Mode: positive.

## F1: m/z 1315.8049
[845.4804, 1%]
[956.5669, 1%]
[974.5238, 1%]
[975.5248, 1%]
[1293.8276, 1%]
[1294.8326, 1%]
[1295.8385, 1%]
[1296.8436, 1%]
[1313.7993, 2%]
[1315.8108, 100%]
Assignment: Tentative composition C64H112N10NaO17+. This ion alone may not settle the call. Eluted at 1792 s.

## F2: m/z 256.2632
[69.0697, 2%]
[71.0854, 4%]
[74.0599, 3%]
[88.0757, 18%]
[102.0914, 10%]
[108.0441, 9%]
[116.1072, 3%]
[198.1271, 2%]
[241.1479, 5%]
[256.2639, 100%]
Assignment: Tentatively Palmitamide, CCCCCCCCCCCCCCCC(N)=O or a related isomer (C16H33NO, [M+H]+). Eluted at 1798 s.
Assigned peaks: 69.0697 C5H9+; 71.0854 C5H11+; 74.0599 C3H8NO+; 88.0757 C4H10NO+; 102.0914 C5H12NO+; 116.1072 C6H14NO+; 256.2639 precursor
Ranked candidates for C16H33NO [M+H]+: Palmitamide, CCCCCCCCCCCCCCCC(N)=O, p=61%; other, p=39%

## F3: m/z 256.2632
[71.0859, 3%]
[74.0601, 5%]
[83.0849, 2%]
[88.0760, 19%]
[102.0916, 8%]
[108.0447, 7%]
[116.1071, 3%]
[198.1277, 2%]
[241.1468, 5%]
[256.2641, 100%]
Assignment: Tentatively Palmitamide, CCCCCCCCCCCCCCCC(N)=O or a related isomer (C16H33NO, [M+H]+). Likely class: Fatty Acyls. Eluted at 1800 s.
Assigned peaks: 71.0859 C5H11+; 74.0601 C3H8NO+; 83.0849 C6H11+; 88.0760 C4H10NO+; 102.0916 C5H12NO+; 116.1071 C6H14NO+; 256.2641 precursor
Ranked candidates for C16H33NO [M+H]+: Palmitamide, CCCCCCCCCCCCCCCC(N)=O, p=61%; other, p=39%

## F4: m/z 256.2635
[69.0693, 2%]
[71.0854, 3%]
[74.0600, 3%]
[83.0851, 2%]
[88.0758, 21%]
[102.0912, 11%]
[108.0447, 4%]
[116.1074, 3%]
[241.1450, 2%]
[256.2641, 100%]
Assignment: [M+H]+ of C16H33NO; probably Palmitamide, CCCCCCCCCCCCCCCC(N)=O or a near isomer. Likely class: Fatty Acyls. Eluted at 1803 s.
Assigned peaks: 69.0693 C5H9+; 71.0854 C5H11+; 74.0600 C3H8NO+; 83.0851 C6H11+; 88.0758 C4H10NO+; 102.0912 C5H12NO+; 116.1074 C6H14NO+; 256.2641 precursor
Ranked candidates for C16H33NO [M+H]+: Palmitamide, CCCCCCCCCCCCCCCC(N)=O, p=85%; other, p=15%

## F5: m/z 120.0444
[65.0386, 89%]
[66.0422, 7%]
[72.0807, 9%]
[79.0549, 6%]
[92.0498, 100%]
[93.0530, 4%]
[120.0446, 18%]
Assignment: Tentative composition C7H6NO+. The call may need more than this one scan. Eluted at 1806 s.
Assigned peaks: 65.0386 C5H5+ (loss of C2HNO); 92.0498 C6H6N+ (loss of CO); 120.0446 precursor
Ranked candidates for C7H7NO2 [M+H-H2O]+: 2-Aminobenzoic acid, Nc1ccccc1C(=O)O, p=51%; other, p=49%

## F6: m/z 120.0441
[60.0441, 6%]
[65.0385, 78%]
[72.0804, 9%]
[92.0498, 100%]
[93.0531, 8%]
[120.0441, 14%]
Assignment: [M+H-H2O]+ of C7H7NO2; best candidate, uncertain: 2-Aminobenzoic acid, Nc1ccccc1C(=O)O. The call may need more than this one scan. Eluted at 1808 s.
Assigned peaks: 65.0385 C5H5+ (loss of C2HNO); 92.0498 C6H6N+ (loss of CO); 120.0441 precursor
Ranked candidates for C7H7NO2 [M+H-H2O]+: 2-Aminobenzoic acid, Nc1ccccc1C(=O)O, p=64%; other, p=36%

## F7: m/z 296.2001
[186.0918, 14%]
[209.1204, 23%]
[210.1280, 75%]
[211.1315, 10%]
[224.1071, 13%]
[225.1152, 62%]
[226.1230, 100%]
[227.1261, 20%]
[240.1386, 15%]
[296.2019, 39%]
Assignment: Tentative composition C20H26NO+. Eluted at 1821 s.
Assigned peaks: 186.0918 C12H12NO+; 209.1204 C15H15N+•; 210.1280 C15H16N+ (loss of C5H10O); 224.1071 C15H14NO+ (loss of C5H12); 225.1152 C15H15NO+•; 226.1230 C15H16NO+ (loss of C5H10); 240.1386 C16H18NO+ (loss of C4H8); 296.2019 precursor

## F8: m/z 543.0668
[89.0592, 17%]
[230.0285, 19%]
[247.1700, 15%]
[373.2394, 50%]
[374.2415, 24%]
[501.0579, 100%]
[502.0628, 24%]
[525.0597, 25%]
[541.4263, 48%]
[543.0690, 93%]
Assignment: Losses from the precursor: H2O to 525.0597, C2H2O to 501.0579. Low-mass fragments fit 89.0592 C4H9O2+. Eluted at 1832 s.

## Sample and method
Species: Pseudomonas protegens
Mass spectrometer: maXis
Preparation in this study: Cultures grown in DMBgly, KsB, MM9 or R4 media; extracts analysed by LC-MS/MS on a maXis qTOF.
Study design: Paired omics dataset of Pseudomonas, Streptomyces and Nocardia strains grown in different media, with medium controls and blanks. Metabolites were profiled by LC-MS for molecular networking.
Sample: strain: Pf5; medium: DMBgly
Study: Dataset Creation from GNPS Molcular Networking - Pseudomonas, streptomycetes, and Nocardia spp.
